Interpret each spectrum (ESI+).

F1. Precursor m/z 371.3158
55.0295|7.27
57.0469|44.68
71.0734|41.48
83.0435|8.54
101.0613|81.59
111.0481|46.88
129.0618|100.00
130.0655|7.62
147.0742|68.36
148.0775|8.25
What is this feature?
Best ion formula, uncertain: C22H43O4+. A better scan would help confirm this. Some main peaks are unassigned, so the spectrum may be mixed. tR 10.7 min.

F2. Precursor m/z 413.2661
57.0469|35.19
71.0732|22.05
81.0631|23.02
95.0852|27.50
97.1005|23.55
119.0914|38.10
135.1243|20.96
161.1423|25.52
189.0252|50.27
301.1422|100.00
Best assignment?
Composition C24H38NaO4+; not identified further. A better scan would help confirm this. tR 10.8 min.

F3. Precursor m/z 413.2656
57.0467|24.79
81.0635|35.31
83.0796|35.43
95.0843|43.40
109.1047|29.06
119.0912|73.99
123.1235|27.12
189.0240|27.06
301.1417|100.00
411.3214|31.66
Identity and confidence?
Best ion formula, uncertain: C24H38NaO4+. A better scan would help confirm this. tR 10.9 min.

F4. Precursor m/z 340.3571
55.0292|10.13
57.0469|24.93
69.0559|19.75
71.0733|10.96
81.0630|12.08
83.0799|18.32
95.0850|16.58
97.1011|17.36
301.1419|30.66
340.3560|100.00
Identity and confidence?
Best ion formula, uncertain: C22H46NO+. tR 10.9 min.

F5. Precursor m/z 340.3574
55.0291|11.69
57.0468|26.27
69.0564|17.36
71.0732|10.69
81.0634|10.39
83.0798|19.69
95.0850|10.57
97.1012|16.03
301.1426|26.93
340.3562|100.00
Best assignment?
Likely formula C22H45NO ([M+H]+, ion C22H46NO+). tR 11.0 min.

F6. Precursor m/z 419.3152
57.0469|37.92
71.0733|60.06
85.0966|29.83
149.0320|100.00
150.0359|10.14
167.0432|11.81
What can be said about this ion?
Best ion formula, uncertain: C26H43O4+. A better scan would help confirm this. Some main peaks are unassigned, so the spectrum may be mixed. tR 11.0 min.

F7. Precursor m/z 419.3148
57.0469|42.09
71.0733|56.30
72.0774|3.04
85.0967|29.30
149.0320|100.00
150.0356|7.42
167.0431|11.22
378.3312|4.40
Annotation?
Best ion formula, uncertain: C26H43O4+. A better scan would help confirm this. Some main peaks are unassigned, so the spectrum may be mixed. tR 11.1 min.

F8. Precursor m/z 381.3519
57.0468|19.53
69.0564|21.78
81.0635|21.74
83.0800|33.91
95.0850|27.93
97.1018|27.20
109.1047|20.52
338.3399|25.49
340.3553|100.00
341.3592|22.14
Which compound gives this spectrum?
Small ions: 97.1018 C7H13+. No formula scored well. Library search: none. tR 11.1 min.

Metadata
Organism or sample type: Taonia atomaria
Instrument: LCMS-qTOF
Preparation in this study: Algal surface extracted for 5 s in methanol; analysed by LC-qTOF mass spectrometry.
Material: algal surface extract
Extract: methanol, 5 s surface dip
Data set: Taonia atomaria EMPREINTES project
